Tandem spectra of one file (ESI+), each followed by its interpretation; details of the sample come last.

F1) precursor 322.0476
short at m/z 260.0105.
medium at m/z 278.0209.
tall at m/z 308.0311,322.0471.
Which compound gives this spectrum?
Ranked ion formulas (unconfirmed): C15H13ClNO5+, score 0.23. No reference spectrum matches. RT 9.9 min.

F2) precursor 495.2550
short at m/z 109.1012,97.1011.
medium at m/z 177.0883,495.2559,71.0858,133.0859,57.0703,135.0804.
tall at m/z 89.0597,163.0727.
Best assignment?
Fragments with one fitting formula: 109.1012 C8H13+, 97.1011 C7H13+, 89.0597 C4H9O2+, 71.0858 C5H11+, 57.0703 C4H9+. Ranked ion formulas (unconfirmed): C24H40NaO9+, score 0.13. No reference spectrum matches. RT 9.4 min.

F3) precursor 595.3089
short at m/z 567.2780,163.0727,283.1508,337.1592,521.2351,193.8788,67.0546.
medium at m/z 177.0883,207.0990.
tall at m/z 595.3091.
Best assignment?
Mass differences fit C2H4 to 567.2780. Fragments with one fitting formula: 67.0546 C5H7+. No confident formula. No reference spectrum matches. RT 9.6 min.

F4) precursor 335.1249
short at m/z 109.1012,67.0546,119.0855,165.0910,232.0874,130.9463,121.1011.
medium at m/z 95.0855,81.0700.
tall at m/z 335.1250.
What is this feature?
Tentative composition C19H20NaO4+. RT 9.6 min.

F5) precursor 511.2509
short at m/z 253.1404 [C12H22NaO4+],483.2196 [C22H36NaO10+],193.1196 [C10H18NaO2+],163.0726 [C8H12NaO2+],227.0833,223.1301 [C11H20NaO3+].
medium at m/z 177.0883,135.0803 [C9H11O+],142.9385.
tall at m/z 511.2509 [precursor].
Best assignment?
Tentative composition C24H40NaO10+. RT 9.3 min.

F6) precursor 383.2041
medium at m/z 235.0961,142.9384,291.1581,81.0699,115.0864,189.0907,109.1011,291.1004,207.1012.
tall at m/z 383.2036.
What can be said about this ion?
Tentative composition C18H32NaO7+. A better scan would help confirm this. RT 9.7 min.

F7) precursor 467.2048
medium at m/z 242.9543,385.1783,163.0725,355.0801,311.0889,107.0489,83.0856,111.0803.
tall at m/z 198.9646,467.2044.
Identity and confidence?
Fragments with one fitting formula: 83.0856 C6H11+. No confident formula. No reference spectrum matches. RT 9.4 min.

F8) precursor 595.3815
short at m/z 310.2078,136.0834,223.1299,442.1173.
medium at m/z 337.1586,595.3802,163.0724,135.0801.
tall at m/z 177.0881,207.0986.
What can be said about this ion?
No confident formula. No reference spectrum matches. RT 9.7 min.

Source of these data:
Species: Methylobacter tundripaludum
Mass spectrometer: Q-Exactive
Preparation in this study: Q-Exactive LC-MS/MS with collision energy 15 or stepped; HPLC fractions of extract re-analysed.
This injection: genotype: knockout
Dataset: Methylobacter Natural Product Discovery
Accession: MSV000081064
